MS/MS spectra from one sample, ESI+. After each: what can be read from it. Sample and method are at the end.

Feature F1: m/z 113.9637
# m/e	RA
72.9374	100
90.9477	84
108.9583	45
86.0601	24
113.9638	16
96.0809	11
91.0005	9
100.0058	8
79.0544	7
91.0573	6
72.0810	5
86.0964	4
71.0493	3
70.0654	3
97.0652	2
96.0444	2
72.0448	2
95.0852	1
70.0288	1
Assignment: Reads as iron adduct ion (FeC2H4NO+). Eluted at 816 s.

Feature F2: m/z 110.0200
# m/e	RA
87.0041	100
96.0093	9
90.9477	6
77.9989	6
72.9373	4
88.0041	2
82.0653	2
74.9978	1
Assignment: Reads as magnesium adduct ion (MgC2H4N3O+). Eluted at 787 s.

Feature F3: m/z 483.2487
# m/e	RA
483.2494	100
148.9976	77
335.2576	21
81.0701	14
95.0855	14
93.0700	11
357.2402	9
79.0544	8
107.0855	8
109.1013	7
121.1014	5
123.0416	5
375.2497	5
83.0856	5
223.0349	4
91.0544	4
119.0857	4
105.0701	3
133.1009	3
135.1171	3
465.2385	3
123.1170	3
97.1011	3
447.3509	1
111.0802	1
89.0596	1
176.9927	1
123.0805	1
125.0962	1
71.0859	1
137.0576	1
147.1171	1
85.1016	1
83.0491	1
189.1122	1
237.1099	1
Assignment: Tentative composition C23H41NaO7P+. Eluted at 792 s.
Peaks: 79.0544 = C6H7+; 81.0701 = C6H9+; 83.0856 = C6H11+; 91.0544 = C7H7+; 93.0700 = C7H9+; 95.0855 = C7H11+; 105.0701 = C8H9+; 107.0855 = C8H11+; 109.1013 = C8H13+; 119.0857 = C9H11+; 121.1014 = C9H13+; 123.0416 = C5H8NaO2+; 133.1009 = C10H13+; 135.1171 = C10H15+; 148.9976 = C2H7NaO4P+; 223.0349 = C5H13NaO6P+; 335.2576 = C21H35O3+; 375.2497 = C21H36NaO4+; 483.2494 = C23H41NaO7P+ precursor
Ranked candidates for C23H41O7P [M+Na]+: CCC=CCC=CCC=CCCCCCCCC(=O)OCC(O)COP(=O)(O)OCC: 47%; something else: 53%

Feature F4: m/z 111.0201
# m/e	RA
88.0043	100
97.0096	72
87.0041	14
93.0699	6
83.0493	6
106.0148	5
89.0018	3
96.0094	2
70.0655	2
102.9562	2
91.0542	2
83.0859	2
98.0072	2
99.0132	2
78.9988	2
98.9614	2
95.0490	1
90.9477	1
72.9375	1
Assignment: No confident match or formula. Eluted at 804 s.

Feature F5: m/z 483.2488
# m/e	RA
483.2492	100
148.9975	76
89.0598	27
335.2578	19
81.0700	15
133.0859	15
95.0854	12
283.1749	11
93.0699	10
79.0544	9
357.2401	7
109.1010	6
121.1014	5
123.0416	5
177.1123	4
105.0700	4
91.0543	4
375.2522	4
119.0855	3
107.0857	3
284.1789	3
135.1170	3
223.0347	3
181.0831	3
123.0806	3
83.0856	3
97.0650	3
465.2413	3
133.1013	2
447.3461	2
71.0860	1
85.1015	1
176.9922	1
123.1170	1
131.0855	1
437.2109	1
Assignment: Tentative composition C23H41NaO7P+. Eluted at 821 s.
Peaks: 79.0544 = C6H7+; 81.0700 = C6H9+; 89.0598 = C4H9O2+; 91.0543 = C7H7+; 93.0699 = C7H9+; 95.0854 = C7H11+; 105.0700 = C8H9+; 107.0857 = C8H11+; 109.1010 = C8H13+; 119.0855 = C9H11+; 121.1014 = C9H13+; 123.0416 = C5H8NaO2+; 133.0859 = C6H13O3+; 148.9975 = C2H7NaO4P+; 177.1123 = C8H17O4+; 335.2578 = C21H35O3+; 483.2492 = C23H41NaO7P+ precursor
Ranked candidates for C23H41O7P [M+Na]+: CCC=CCC=CCC=CCCCCCCCC(=O)OCC(O)COP(=O)(O)OCC: 47%; something else: 53%

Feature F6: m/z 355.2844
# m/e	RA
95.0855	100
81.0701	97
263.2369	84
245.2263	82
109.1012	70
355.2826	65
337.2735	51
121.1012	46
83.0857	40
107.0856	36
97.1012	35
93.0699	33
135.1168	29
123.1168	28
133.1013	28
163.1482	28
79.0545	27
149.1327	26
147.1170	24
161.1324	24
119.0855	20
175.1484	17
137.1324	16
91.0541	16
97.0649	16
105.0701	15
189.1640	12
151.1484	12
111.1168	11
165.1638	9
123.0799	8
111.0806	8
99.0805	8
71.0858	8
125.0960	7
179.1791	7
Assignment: Ion C21H39O4+, likely [M+H]+ of C21H38O4; structure open. Eluted at 807 s.
Peaks: 71.0858 = C5H11+; 79.0545 = C6H7+; 81.0701 = C6H9+; 83.0857 = C6H11+; 91.0541 = C7H7+; 93.0699 = C7H9+; 95.0855 = C7H11+; 97.0649 = C6H9O+; 97.1012 = C7H13+; 99.0805 = C6H11O+; 105.0701 = C8H9+; 107.0856 = C8H11+; 109.1012 = C8H13+; 111.0806 = C7H11O+; 111.1168 = C8H15+; 119.0855 = C9H11+; 121.1012 = C9H13+; 123.0799 = C8H11O+; 123.1168 = C9H15+; 125.0960 = C8H13O+; 133.1013 = C10H13+; 135.1168 = C10H15+; 137.1324 = C10H17+; 147.1170 = C11H15+; 149.1327 = C11H17+; 151.1484 = C11H19+; 161.1324 = C12H17+; 163.1482 = C12H19+; 165.1638 = C12H21+; 175.1484 = C13H19+; 179.1791 = C13H23+; 189.1640 = C14H21+; 245.2263 = C18H29+; 263.2369 = C18H31O+; 337.2735 = C21H37O3+; 355.2826 = C21H39O4+ precursor

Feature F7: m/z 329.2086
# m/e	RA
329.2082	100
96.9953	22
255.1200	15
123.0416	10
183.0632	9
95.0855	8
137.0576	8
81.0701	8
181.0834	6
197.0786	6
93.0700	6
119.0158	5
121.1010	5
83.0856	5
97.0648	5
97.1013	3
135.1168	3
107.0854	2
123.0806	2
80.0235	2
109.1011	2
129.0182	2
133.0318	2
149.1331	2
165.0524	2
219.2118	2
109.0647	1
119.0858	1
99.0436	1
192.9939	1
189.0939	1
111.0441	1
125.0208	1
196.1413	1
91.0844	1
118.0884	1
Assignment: Ion formula C19H30NaO3+; adduct and structure open. This ion alone may not settle the call. Eluted at 795 s.
Peaks: 81.0701 = C6H9+; 83.0856 = C6H11+; 93.0700 = C7H9+; 95.0855 = C7H11+; 97.0648 = C6H9O+; 97.1013 = C7H13+; 99.0436 = C5H7O2+; 107.0854 = C8H11+; 109.0647 = C7H9O+; 109.1011 = C8H13+; 111.0441 = C6H7O2+; 119.0858 = C9H11+; 121.1010 = C9H13+; 123.0416 = C5H8NaO2+; 123.0806 = C8H11O+; 125.0208 = C4H6NaO3+; 135.1168 = C10H15+; 137.0576 = C6H10NaO2+; 149.1331 = C11H17+; 165.0524 = C7H10NaO3+; 181.0834 = C8H14NaO3+; 219.2118 = C16H27+; 329.2082 = C19H30NaO3+ precursor

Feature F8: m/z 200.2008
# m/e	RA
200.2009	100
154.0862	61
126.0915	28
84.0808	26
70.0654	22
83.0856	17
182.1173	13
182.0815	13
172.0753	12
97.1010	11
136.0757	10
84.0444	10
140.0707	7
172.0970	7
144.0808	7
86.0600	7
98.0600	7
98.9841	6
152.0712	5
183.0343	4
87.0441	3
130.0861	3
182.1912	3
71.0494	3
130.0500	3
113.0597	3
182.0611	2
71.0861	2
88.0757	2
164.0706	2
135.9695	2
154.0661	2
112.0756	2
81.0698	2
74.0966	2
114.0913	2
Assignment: Ion C12H26NO+, likely [M+H]+ of C12H25NO; structure open. Eluted at 807 s.

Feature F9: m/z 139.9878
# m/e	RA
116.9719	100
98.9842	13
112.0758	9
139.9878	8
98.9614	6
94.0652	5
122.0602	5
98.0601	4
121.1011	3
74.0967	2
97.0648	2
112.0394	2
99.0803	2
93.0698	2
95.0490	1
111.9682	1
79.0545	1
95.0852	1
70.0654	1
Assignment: Likely inorganic or metal-containing ion. Eluted at 800 s.

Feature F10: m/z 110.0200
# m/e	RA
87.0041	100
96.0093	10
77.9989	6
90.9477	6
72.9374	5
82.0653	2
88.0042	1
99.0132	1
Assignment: Reads as magnesium adduct ion (MgC2H4N3O+). Eluted at 808 s.

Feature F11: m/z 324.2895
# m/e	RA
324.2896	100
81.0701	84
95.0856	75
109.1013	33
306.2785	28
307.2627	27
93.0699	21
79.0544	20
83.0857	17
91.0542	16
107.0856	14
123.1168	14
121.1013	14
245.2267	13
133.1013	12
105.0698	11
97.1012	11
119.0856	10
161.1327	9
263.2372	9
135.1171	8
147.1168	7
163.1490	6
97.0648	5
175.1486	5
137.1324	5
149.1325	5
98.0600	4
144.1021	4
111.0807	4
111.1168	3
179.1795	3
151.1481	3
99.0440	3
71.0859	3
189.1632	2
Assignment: Ion C20H38NO2+, likely [M+H]+ of C20H37NO2; structure open. Eluted at 791 s.
Peaks: 79.0544 = C6H7+; 81.0701 = C6H9+; 83.0857 = C6H11+; 91.0542 = C7H7+; 93.0699 = C7H9+; 95.0856 = C7H11+; 97.0648 = C6H9O+; 97.1012 = C7H13+; 98.0600 = C5H8NO+; 105.0698 = C8H9+; 107.0856 = C8H11+; 109.1013 = C8H13+; 111.0807 = C7H11O+; 111.1168 = C8H15+; 119.0856 = C9H11+; 121.1013 = C9H13+; 123.1168 = C9H15+; 133.1013 = C10H13+; 135.1171 = C10H15+; 137.1324 = C10H17+; 144.1021 = C7H14NO2+; 147.1168 = C11H15+; 149.1325 = C11H17+; 161.1327 = C12H17+; 163.1490 = C12H19+; 175.1486 = C13H19+; 245.2267 = C18H29+; 263.2372 = C18H31O+; 306.2785 = C20H36NO+; 307.2627 = C20H35O2+; 324.2896 = C20H38NO2+ precursor

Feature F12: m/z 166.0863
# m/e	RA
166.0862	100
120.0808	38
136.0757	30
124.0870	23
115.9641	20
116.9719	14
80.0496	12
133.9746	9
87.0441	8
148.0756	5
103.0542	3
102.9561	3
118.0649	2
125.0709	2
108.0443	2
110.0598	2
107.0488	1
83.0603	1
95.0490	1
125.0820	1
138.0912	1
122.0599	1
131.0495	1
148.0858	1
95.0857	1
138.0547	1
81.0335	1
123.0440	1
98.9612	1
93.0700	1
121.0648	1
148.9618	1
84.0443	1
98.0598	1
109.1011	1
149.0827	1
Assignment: Ion C9H12NO2+, likely [M+H]+ of C9H11NO2; structure open. Eluted at 799 s.
Peaks: 80.0496 = C5H6N+; 87.0441 = C4H7O2+; 103.0542 = C8H7+; 108.0443 = C6H6NO+; 110.0598 = C6H8NO+; 118.0649 = C8H8N+; 120.0808 = C8H10N+; 136.0757 = C8H10NO+; 148.0756 = C9H10NO+; 166.0862 = C9H12NO2+ precursor
Ranked candidates for C9H11NO2 [M+H]+: Phenylalanine, NC(Cc1ccccc1)C(=O)O: 9%; 3-(hydroxymethyl)-6,7-dihydro-5H-indolizin-8-one, O=C1CCCn2c(CO)ccc21: 3%; something else: 88%

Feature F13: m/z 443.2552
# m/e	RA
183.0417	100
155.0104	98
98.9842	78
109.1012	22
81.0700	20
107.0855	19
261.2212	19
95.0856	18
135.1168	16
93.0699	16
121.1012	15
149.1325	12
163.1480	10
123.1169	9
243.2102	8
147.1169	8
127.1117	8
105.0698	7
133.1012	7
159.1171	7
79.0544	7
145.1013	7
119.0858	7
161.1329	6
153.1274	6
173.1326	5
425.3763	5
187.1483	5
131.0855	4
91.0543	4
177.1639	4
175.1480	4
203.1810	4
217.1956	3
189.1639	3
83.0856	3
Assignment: Formula candidates: C23H40O6P+ (100% of fragment height). Top candidate: [M+H]+ of C23H39O6P. Assuming C23H40O6P+: fragment formulas: 261.2212 C18H29O+, 243.2102 C18H27+, 187.1483 C14H19+, 183.0417 C5H12O5P+, 173.1326 C13H17+, 163.1480 C12H19+, 161.1329 C12H17+, 159.1171 C12H15+, 155.0104 C3H8O5P+, 153.1274 C10H17O+, 149.1325 C11H17+, 147.1169 C11H15+, 145.1013 C11H13+, 135.1168 C10H15+, 133.1012 C10H13+, 131.0855 C10H11+, 127.1117 C8H15O+, 123.1169 C9H15+, 121.1012 C9H13+, 119.0858 C9H11+, 109.1012 C8H13+, 107.0855 C8H11+, 105.0698 C8H9+, 98.9842 H4O4P+, 95.0856 C7H11+, 93.0699 C7H9+, 91.0543 C7H7+, 81.0700 C6H9+, 79.0544 C6H7+. Eluted at 808 s.

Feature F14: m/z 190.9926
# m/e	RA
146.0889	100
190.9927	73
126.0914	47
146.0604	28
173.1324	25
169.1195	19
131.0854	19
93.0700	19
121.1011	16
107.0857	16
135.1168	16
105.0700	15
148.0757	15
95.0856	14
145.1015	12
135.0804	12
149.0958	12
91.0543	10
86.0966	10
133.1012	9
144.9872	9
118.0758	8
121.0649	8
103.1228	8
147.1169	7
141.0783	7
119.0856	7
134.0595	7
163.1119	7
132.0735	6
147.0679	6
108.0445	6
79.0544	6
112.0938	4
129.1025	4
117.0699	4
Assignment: Unknown. Eluted at 796 s.

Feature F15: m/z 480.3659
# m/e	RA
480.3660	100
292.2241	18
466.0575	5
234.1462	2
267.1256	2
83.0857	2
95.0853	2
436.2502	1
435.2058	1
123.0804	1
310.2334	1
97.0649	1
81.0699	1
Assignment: Tentative composition C26H51NNaO5+. Eluted at 805 s.
Peaks: 83.0857 = C6H11+; 95.0853 = C7H11+; 123.0804 = C8H11O+; 234.1462 = C12H21NNaO2+; 292.2241 = C16H31NNaO2+; 480.3660 = C26H51NNaO5+ precursor

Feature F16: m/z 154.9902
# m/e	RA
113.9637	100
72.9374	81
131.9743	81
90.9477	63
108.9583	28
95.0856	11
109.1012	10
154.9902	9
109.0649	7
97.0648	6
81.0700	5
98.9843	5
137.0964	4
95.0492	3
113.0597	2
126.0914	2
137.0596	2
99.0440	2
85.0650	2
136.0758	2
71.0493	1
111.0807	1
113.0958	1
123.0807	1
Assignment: Likely inorganic or metal-containing ion. Eluted at 816 s.

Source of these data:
Source: Solanum lycopersicum
Acquired on: Q Exactive
Extract: methanol-water (1:1)
Method: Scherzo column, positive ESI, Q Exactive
Material: Seed
Data set: Tomato Endophyte Positive Mode
